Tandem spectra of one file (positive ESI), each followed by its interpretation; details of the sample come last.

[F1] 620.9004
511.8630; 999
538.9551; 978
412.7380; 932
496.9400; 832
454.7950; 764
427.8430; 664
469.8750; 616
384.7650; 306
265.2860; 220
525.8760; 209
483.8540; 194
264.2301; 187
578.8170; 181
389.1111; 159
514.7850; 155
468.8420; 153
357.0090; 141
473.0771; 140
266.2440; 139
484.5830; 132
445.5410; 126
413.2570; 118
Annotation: Likely inorganic or metal-containing ion. Eluted at 2079 s.

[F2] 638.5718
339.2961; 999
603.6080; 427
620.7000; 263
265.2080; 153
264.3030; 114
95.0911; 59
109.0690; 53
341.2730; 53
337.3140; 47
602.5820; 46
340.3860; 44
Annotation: Tentative composition C39H76NO5+. Some main peaks are unassigned, so the spectrum may be mixed. Eluted at 2079 s.

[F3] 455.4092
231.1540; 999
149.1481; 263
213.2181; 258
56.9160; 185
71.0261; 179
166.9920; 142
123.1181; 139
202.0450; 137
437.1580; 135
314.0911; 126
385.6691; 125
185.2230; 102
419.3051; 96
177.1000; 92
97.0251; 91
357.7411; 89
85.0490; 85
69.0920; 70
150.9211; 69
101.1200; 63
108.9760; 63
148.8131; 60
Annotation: Tentative composition C28H55O4+. A better scan would help confirm this. Some main peaks are unassigned, so the spectrum may be mixed. Eluted at 2079 s.

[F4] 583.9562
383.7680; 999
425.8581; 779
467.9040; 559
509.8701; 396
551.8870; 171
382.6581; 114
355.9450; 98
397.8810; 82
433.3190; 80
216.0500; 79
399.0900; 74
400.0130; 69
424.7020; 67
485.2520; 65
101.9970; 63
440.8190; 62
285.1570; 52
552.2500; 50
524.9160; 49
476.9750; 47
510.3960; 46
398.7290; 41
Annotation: Likely inorganic or metal-containing ion. Eluted at 2079 s.

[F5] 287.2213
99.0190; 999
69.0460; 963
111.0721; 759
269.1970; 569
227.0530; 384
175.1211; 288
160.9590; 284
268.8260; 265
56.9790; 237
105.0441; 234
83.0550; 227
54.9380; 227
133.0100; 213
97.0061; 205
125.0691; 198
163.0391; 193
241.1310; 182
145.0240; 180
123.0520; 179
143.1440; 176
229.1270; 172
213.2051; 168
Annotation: Tentative composition C16H31O4+. A better scan would help confirm this. Some main peaks are unassigned, so the spectrum may be mixed. Eluted at 2079 s.

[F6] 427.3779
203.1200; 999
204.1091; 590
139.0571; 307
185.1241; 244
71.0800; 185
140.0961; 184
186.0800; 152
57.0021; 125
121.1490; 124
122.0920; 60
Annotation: The ion is C26H51O4+. A better scan would help confirm this. Some main peaks are unassigned, so the spectrum may be mixed. Eluted at 2080 s.

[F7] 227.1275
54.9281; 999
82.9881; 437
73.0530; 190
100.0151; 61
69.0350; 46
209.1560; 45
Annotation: The ion is C12H19O4+. A better scan would help confirm this. Some main peaks are unassigned, so the spectrum may be mixed. Eluted at 2080 s.

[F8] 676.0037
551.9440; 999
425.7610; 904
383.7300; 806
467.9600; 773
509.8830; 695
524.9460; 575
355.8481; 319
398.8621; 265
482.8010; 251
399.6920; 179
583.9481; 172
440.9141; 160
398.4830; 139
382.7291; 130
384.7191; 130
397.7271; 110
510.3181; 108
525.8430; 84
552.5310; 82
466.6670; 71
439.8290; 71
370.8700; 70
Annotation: Likely inorganic or metal-containing ion. Eluted at 2080 s.

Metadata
Sample origin: Homo sapiens
MS platform: Orbitrap Eclipse
Material: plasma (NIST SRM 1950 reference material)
Method: MS/MS in quadrupole linear ion trap
Study: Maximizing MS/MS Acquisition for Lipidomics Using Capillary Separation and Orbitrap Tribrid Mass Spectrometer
Tags: lipidomics, nanoLC, tribrid instrument
Accession: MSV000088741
